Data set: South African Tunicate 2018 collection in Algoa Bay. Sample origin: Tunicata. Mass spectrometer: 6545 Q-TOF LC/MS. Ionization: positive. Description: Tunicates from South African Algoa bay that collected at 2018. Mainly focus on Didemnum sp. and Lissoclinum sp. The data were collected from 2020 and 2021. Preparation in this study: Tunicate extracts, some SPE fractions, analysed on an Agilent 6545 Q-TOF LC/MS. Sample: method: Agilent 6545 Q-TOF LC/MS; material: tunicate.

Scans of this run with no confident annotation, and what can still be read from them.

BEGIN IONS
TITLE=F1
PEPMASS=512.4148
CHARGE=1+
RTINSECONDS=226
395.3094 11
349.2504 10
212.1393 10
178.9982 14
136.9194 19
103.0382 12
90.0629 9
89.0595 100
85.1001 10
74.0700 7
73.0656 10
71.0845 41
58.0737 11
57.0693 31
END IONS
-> Composition C26H58NO8+; not identified further. This scan alone may not settle the call.
Peaks:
  103.0382 C4H7O3+
  89.0595 C4H9O2+
  73.0656 C4H9O+
  71.0845 C5H11+
  57.0693 C4H9+
Chance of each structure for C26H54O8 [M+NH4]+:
  Dodecylheptaglycol, CCCCCCCCCCCCOCCOCCOCCOCCOCCOCCOCCO 0.31
  none of these 0.69

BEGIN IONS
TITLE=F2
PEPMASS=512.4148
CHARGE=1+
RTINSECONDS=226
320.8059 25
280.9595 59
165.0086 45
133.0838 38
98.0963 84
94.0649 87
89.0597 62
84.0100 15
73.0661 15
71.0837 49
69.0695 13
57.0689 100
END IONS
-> Tentative composition C26H58NO8+.
Peaks:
  89.0597 C4H9O2+
  69.0695 C5H9+
  57.0689 C4H9+

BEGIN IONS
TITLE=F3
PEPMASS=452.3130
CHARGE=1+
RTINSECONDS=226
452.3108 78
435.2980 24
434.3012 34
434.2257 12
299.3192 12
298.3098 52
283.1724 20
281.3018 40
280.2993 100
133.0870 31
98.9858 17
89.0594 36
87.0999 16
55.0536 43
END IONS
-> Tentative composition C22H47NO6P+.
Peaks:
  452.3108 precursor
  434.3012 C22H45NO5P+
  298.3098 C19H40NO+
  280.2993 C19H38N+
  55.0536 C4H7+

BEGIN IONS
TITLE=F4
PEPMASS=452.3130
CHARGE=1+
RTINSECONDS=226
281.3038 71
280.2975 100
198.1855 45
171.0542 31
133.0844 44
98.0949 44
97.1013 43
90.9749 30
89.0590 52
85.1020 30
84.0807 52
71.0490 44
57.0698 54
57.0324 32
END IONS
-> Tentative composition C22H47NO6P+. This scan alone may not settle the call.

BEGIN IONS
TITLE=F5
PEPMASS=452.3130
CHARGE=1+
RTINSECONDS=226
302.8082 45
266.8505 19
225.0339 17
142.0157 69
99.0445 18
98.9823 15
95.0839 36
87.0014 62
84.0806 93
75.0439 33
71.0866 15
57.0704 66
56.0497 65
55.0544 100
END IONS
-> A weak lead: LPE O-17:1, C22H46NO6P, [M+H]+. This scan alone may not settle the call.
Peaks:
  99.0445 C5H7O2+
  84.0806 C5H10N+
  75.0439 C3H7O2+
  57.0704 C4H9+
  56.0497 C3H6N+
  55.0544 C4H7+

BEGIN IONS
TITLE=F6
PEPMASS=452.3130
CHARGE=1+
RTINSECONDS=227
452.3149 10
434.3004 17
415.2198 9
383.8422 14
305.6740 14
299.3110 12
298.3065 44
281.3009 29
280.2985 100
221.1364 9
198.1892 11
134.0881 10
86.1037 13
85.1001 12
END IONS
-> Tentative composition C22H47NO6P+.

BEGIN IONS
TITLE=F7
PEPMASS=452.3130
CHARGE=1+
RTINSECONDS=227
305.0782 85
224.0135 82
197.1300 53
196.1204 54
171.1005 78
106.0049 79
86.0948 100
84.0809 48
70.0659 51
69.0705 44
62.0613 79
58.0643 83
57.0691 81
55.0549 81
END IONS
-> Composition C22H47NO6P+; not identified further. Likely class: Glycerophospholipids. This scan alone may not settle the call.
Peaks:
  197.1300 C8H22O3P+
  171.1005 C9H15O3+
  84.0809 C5H10N+
  70.0659 C4H8N+
  69.0705 C5H9+
  58.0643 C3H8N+
  57.0691 C4H9+
  55.0549 C4H7+

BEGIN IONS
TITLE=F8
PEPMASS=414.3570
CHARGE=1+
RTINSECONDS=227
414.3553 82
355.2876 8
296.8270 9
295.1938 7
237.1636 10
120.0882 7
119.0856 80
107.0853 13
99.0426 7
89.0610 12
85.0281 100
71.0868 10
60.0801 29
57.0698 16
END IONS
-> Composition C24H48NO4+; not identified further. Likely class: Fatty Acyls. This scan alone may not settle the call.
Peaks:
  414.3553 precursor
  119.0856 C9H11+
  107.0853 C8H11+
  85.0281 C4H5O2+
  60.0801 C3H10N+
  57.0698 C4H9+

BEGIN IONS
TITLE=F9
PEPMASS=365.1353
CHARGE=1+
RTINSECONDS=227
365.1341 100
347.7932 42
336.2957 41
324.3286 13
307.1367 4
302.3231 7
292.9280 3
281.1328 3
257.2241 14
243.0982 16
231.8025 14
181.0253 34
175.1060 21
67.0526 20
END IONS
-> Tentative composition C20H22NaO5+. This scan alone may not settle the call.

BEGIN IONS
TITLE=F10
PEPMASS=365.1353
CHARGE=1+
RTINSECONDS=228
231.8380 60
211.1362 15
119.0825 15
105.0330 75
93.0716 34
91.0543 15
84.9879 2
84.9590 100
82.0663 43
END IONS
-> Tentative composition C20H22NaO5+. This scan alone may not settle the call. Some main peaks are unassigned, so the spectrum may be mixed.

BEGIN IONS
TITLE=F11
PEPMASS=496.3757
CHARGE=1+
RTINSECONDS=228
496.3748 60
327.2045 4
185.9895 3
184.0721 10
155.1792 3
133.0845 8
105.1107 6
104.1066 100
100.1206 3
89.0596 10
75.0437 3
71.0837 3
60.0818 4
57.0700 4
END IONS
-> Likely the lipid LPC O-17:0 (C25H54NO6P, [M+H]+).
Peaks:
  496.3748 precursor
  104.1066 C5H14NO+

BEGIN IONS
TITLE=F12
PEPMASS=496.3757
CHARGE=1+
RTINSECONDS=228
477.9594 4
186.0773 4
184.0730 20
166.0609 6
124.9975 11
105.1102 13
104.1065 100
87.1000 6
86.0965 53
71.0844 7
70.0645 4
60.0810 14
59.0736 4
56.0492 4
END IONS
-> A weak lead: LPC O-17:0, C25H54NO6P, [M+H]+.
Peaks:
  184.0730 C5H15NO4P+
  104.1065 C5H14NO+
  86.0965 C5H12N+
  60.0810 C3H10N+

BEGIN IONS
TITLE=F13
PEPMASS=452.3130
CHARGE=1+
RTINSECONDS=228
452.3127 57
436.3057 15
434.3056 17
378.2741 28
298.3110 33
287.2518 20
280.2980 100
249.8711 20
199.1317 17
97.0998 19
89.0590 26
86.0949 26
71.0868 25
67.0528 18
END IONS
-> Tentative composition C22H47NO6P+.

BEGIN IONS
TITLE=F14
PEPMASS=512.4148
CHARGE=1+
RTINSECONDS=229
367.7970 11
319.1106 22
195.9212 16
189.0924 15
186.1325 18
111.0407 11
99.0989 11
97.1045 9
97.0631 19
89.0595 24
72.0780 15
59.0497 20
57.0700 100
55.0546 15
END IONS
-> Tentative composition C26H58NO8+.
Peaks:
  89.0595 C4H9O2+
  59.0497 C3H7O+
  57.0700 C4H9+
  55.0546 C4H7+
Chance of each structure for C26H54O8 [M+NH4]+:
  Dodecylheptaglycol, CCCCCCCCCCCCOCCOCCOCCOCCOCCOCCOCCO 0.35
  none of these 0.65

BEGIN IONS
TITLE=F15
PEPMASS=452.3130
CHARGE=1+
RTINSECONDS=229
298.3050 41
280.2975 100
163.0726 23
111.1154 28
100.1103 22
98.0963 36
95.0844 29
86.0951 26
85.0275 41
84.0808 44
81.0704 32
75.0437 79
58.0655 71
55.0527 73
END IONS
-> Tentative composition C22H47NO6P+. This scan alone may not settle the call.

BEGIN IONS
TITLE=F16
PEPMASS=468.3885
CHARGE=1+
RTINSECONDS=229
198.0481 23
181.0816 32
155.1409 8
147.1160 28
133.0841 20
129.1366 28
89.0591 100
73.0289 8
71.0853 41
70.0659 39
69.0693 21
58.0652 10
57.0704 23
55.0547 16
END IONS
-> Tentative composition C24H54NO7+.
Peaks:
  147.1160 C11H15+
  73.0289 C3H5O2+
  71.0853 C5H11+
  69.0693 C5H9+
  57.0704 C4H9+
  55.0547 C4H7+

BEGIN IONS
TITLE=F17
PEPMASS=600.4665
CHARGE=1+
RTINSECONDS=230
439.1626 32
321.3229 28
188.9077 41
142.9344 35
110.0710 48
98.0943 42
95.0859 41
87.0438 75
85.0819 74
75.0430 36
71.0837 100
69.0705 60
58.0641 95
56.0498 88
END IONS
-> Tentative composition C30H66NO10+. This scan alone may not settle the call.

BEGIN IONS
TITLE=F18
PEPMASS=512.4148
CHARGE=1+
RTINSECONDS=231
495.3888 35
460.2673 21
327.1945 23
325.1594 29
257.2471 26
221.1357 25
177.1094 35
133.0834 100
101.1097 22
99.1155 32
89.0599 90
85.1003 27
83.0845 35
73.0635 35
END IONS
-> C26H58NO8+; most likely C26H54O8 as [M+NH4]+. No structure assigned.

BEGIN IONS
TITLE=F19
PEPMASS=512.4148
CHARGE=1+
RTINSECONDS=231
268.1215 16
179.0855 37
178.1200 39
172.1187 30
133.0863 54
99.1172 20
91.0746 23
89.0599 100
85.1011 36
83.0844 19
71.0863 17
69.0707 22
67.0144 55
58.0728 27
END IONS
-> C26H58NO8+; most likely C26H54O8 as [M+NH4]+. No structure assigned.
Peaks:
  133.0863 C6H13O3+
  99.1172 C7H15+
  91.0746 C4H11O2+
  89.0599 C4H9O2+
  85.1011 C6H13+
  71.0863 C5H11+
  69.0707 C5H9+
Chance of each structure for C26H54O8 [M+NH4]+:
  Dodecylheptaglycol, CCCCCCCCCCCCOCCOCCOCCOCCOCCOCCOCCO 0.46
  none of these 0.54

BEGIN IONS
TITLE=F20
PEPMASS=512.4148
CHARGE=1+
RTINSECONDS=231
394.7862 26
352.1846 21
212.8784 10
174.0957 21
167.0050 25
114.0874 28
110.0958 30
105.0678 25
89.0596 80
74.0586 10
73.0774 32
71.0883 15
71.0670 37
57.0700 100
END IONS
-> Tentative composition C26H58NO8+.

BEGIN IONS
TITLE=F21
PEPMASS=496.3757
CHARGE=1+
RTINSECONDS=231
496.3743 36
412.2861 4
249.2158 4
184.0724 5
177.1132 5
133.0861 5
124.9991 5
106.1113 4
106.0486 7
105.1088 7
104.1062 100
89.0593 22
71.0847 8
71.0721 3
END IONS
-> Likely the lipid LPC O-17:0 (C25H54NO6P, [M+H]+).
Peaks:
  496.3743 precursor
  184.0724 C5H15NO4P+
  124.9991 C2H6O4P+
  104.1062 C5H14NO+
  71.0847 C5H11+

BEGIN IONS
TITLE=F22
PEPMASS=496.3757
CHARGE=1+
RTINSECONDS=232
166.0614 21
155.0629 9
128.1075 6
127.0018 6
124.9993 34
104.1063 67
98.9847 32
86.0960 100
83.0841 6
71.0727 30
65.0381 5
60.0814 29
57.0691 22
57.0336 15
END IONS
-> A weak lead: LPC O-17:0, C25H54NO6P, [M+H]+.
Peaks:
  166.0614 C9H10O3+•
  128.1075 C7H14NO+
  124.9993 C2H6O4P+
  104.1063 C5H14NO+
  98.9847 H4O4P+
  86.0960 C5H12N+
  65.0381 C5H5+
  60.0814 C3H10N+
  57.0691 C4H9+
  57.0336 C3H5O+

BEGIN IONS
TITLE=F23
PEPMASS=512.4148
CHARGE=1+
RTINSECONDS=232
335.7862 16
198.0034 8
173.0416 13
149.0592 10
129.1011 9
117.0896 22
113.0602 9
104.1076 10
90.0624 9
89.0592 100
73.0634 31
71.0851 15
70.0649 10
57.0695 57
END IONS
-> Tentative composition C26H58NO8+.
Peaks:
  149.0592 C9H9O2+
  113.0602 C6H9O2+
  89.0592 C4H9O2+
  71.0851 C5H11+
  57.0695 C4H9+
Chance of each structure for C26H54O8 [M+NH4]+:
  Dodecylheptaglycol, CCCCCCCCCCCCOCCOCCOCCOCCOCCOCCOCCO 0.35
  none of these 0.65

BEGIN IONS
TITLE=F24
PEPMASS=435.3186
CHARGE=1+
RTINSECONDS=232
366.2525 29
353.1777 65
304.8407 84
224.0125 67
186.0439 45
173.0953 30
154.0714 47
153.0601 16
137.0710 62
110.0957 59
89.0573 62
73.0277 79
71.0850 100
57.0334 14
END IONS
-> Fragments with one fitting formula: 137.0710 C7H9N2O+, 110.0957 C7H12N+, 73.0277 C3H5O2+, 71.0850 C5H11+, 57.0334 C3H5O+. Formula: undetermined. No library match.

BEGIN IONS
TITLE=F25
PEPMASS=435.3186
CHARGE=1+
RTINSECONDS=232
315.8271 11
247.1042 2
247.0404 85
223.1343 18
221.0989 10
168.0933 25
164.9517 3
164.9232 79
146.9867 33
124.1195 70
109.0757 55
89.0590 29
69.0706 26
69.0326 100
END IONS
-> Fragments with one fitting formula: 109.0757 C6H9N2+, 89.0590 C4H9O2+, 69.0706 C5H9+. Possible markers: 89.0590 (polyethylene glycol unit). Formula: undetermined. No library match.

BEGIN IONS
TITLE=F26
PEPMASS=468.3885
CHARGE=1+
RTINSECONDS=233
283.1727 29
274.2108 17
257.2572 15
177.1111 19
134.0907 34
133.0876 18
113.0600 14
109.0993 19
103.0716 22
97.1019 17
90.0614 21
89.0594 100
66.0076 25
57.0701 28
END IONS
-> Composition C24H54NO7+; not identified further. This scan alone may not settle the call.

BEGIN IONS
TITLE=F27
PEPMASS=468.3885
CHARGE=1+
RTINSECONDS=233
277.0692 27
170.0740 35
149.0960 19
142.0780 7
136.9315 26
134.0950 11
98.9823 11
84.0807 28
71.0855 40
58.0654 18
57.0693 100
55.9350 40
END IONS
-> Tentative composition C24H54NO7+. This scan alone may not settle the call.
Peaks:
  149.0960 C10H13O+
  71.0855 C5H11+
  57.0693 C4H9+

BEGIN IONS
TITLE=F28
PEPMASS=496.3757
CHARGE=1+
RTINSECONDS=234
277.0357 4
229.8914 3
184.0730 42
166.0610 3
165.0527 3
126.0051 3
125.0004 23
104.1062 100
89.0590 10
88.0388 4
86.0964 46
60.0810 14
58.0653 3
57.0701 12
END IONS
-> A weak lead: LPC O-17:0, C25H54NO6P, [M+H]+.
Peaks:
  184.0730 C5H15NO4P+
  125.0004 C2H6O4P+
  104.1062 C5H14NO+
  88.0388 C3H6NO2+
  86.0964 C5H12N+
  60.0810 C3H10N+
  57.0701 C4H9+

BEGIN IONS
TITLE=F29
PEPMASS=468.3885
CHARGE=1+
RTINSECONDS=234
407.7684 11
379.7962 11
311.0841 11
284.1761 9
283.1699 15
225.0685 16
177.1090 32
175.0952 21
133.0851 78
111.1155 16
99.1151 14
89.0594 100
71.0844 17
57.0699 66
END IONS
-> [M+NH4]+ of C24H50O7; a weak lead is Hexaethylene glycol monododecyl ether, CCCCCCCCCCCCOCCOCCOCCOCCOCCOCCO or something close to it. This scan alone may not settle the call.
Peaks:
  57.0699 C4H9+
Chance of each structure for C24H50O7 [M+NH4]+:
  Hexaethylene glycol monododecyl ether, CCCCCCCCCCCCOCCOCCOCCOCCOCCOCCO 0.59
  none of these 0.41
